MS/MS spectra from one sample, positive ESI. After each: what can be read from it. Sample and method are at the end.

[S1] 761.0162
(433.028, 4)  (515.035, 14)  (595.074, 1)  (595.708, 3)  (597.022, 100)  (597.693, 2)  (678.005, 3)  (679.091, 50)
Probably not a sample metabolite as such: salt cluster ion, C18H27O18Na10+. A better scan would help confirm this. Elutes at 161 s.

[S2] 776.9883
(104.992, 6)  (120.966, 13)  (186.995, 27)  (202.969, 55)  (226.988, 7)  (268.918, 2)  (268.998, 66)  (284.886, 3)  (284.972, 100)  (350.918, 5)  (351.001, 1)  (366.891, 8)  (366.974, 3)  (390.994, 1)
Probably not a sample metabolite as such: salt cluster ion, C16H27O20PNa9+. Elutes at 162 s.

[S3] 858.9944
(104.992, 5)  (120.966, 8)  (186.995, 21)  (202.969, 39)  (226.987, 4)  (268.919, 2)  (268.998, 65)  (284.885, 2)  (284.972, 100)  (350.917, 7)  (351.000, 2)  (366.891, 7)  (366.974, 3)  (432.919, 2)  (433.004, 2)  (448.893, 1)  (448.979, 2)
Probably not a sample metabolite as such: salt cluster ion, C20H30O20Na10K+. Elutes at 163 s.

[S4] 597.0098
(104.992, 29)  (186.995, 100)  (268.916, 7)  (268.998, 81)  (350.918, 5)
Probably not a sample metabolite as such: salt cluster ion, C14H21O14Na8+. Elutes at 165 s.

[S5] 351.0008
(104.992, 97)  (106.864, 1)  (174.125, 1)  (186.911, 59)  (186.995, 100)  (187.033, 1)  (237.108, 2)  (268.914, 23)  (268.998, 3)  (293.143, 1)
Probably not a sample metabolite as such: salt cluster ion, C8H12O8Na5+. Elutes at 165 s.

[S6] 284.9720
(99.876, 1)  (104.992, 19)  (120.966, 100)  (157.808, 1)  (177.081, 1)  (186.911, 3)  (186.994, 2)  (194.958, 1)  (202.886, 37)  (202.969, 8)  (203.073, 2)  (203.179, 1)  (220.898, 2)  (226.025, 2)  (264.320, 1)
Reads as inorganic or metal-containing ion. Elutes at 166 s.

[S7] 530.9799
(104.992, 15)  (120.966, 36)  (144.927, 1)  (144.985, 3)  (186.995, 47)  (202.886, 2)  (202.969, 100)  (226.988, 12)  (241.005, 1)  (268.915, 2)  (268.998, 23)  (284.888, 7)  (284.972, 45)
Reads as inorganic or metal-containing ion. Elutes at 166 s.

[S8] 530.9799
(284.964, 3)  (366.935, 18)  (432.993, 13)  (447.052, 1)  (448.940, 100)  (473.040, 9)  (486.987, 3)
Reads as inorganic or metal-containing ion. A better scan would help confirm this. Elutes at 167 s.

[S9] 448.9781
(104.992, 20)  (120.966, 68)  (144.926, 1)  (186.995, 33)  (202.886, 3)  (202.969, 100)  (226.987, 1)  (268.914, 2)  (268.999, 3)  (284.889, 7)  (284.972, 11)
Reads as inorganic or metal-containing ion. Elutes at 167 s.

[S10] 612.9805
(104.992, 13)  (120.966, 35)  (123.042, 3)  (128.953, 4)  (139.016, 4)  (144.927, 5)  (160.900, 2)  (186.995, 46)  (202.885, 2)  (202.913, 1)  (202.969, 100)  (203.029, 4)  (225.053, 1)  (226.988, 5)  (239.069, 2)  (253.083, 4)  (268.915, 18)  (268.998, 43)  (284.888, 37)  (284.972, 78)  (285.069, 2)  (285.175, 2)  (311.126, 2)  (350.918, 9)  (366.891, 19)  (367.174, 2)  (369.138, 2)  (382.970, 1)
Reads as inorganic or metal-containing ion. Elutes at 169 s.

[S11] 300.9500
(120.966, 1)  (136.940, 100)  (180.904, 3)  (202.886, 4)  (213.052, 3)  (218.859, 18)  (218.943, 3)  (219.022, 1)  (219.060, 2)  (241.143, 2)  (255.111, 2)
Reads as inorganic or metal-containing ion. Elutes at 169 s.

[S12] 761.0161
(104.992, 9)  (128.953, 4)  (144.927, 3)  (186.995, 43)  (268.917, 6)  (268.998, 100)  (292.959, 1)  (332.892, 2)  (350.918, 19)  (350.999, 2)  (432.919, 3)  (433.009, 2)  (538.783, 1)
Probably not a sample metabolite as such: salt cluster ion, C18H27O18Na10+. Elutes at 170 s.

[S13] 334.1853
(95.085, 20)(C7H11+)  (97.064, 100)(C6H9O+)  (99.044, 61)(C5H7O2+)  (101.059, 80)(C5H9O2+)  (109.064, 23)(C7H9O+)  (109.109, 19)  (113.059, 69)(C6H9O2+)  (115.075, 47)(C6H11O2+)  (118.152, 15)  (123.081, 22)(C8H11O+)  (125.060, 26)(C7H9O2+)  (131.070, 46)(C6H11O3+)  (141.050, 16)  (157.085, 21)(C8H13O3+)  (165.092, 20)  (169.085, 43)(C9H13O3+)  (175.093, 17)  (181.204, 18)  (215.128, 36)(C11H19O4+)  (219.185, 19)  (241.223, 17)  (259.867, 20)  (290.353, 18)  (300.877, 21)  (316.191, 22)
Likely formula C15H24O7 ([M+NH4]+, ion C15H28NO7+). A better scan would help confirm this. Elutes at 176 s.

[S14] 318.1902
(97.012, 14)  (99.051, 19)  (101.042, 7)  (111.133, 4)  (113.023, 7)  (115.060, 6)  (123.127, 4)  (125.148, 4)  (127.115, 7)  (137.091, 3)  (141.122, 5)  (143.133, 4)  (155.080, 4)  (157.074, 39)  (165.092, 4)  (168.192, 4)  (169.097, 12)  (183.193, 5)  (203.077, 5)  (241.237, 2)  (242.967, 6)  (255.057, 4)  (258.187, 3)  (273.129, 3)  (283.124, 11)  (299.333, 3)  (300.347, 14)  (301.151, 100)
Composition C15H28NO6+; not identified further. A better scan would help confirm this. Elutes at 179 s.

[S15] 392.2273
(93.984, 13)  (95.085, 20)(C7H11+)  (97.064, 82)(C6H9O+)  (99.044, 100)(C5H7O2+)  (101.059, 35)(C5H9O2+)  (109.065, 22)(C7H9O+)  (111.043, 24)(C6H7O2+)  (111.080, 32)(C7H11O+)  (113.059, 55)(C6H9O2+)  (114.992, 14)  (115.075, 53)(C6H11O2+)  (123.081, 28)(C8H11O+)  (131.069, 17)(C6H11O3+)  (137.096, 15)(C9H13O+)  (141.091, 23)(C8H13O2+)  (153.091, 15)(C9H13O2+)  (158.020, 12)(C6H6O5+•)  (164.107, 43)(C10H14NO+)  (193.000, 16)  (224.128, 37)  (332.192, 13)  (374.199, 29)  (374.235, 24)
Best ion formula, uncertain: C18H34NO8+. Elutes at 179 s.

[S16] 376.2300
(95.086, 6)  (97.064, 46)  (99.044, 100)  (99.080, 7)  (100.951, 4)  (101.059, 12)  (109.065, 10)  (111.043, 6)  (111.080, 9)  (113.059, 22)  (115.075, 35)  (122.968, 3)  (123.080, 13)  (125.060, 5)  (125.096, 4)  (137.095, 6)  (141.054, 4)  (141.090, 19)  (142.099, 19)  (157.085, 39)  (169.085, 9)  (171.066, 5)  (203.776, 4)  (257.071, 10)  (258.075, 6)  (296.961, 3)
Formula candidates: C16H35NNaO7+ 0.77. The first would be C16H35NO7 as [M+Na]+. Assuming C16H35NNaO7+: peaks explained: 169.085 C9H13O3+, 157.085 C8H13O3+, 141.090 C8H13O2+, 137.095 C9H13O+, 125.096 C8H13O+, 125.060 C7H9O2+, 123.080 C8H11O+, 115.075 C6H11O2+, 113.059 C6H9O2+, 111.080 C7H11O+, 111.043 C6H7O2+, 109.065 C7H9O+, 101.059 C5H9O2+, 99.080 C6H11O+, 99.044 C5H7O2+, 97.064 C6H9O+, 95.086 C7H11+. Elutes at 180 s.

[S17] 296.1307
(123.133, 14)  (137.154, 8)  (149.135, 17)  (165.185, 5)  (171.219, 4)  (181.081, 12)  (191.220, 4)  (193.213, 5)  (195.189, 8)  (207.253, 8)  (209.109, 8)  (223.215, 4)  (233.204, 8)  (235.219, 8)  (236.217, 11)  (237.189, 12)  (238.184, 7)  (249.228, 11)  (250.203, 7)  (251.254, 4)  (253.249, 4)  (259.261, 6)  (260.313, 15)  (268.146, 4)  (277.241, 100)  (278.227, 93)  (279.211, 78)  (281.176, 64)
Composition C15H22NO3S+; not identified further. A better scan would help confirm this. Much of the strong signal is not assigned to this ion. Elutes at 183 s.

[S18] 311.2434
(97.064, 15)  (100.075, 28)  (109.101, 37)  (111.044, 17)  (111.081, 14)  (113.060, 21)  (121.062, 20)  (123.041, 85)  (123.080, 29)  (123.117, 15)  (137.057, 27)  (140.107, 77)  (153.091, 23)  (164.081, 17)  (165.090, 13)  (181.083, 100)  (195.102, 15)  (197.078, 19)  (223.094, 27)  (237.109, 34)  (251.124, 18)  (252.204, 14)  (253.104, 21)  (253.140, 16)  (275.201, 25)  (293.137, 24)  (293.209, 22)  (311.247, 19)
By mass alone: 140.107 C8H14NO+, 111.081 C7H11O+, 111.044 C6H7O2+, 109.101 C8H13+, 100.075 C5H10NO+, 97.064 C6H9O+. Elutes at 183 s.

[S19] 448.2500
(93.069, 8)(C7H9+)  (95.085, 14)(C7H11+)  (97.064, 100)(C6H9O+)  (99.044, 81)(C5H7O2+)  (101.059, 34)(C5H9O2+)  (109.065, 38)(C7H9O+)  (109.101, 9)(C8H13+)  (111.044, 14)(C6H7O2+)  (111.080, 20)(C7H11O+)  (113.060, 53)(C6H9O2+)  (115.075, 80)(C6H11O2+)  (123.080, 36)(C8H11O+)  (125.060, 18)(C7H9O2+)  (127.075, 16)(C7H11O2+)  (131.070, 34)(C6H11O3+)  (137.097, 9)(C9H13O+)  (141.091, 18)(C8H13O2+)  (143.070, 10)(C7H11O3+)  (157.086, 20)(C8H13O3+)  (165.091, 13)(C10H13O2+)  (169.086, 83)(C9H13O3+)  (187.096, 10)(C9H15O4+)  (198.953, 7)  (227.850, 6)  (318.188, 11)  (346.766, 6)  (403.790, 6)  (429.269, 7)
Best ion formula, uncertain: C21H38NO9+. Elutes at 184 s.

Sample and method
Organism or sample type: Homo sapiens
Mass spectrometer: LTQ Velos ETD
This injection: method: LC-MS/MS lipidomics positive mode; material: blood plasma; clinical group: reference population, no known metabolic disease
Title: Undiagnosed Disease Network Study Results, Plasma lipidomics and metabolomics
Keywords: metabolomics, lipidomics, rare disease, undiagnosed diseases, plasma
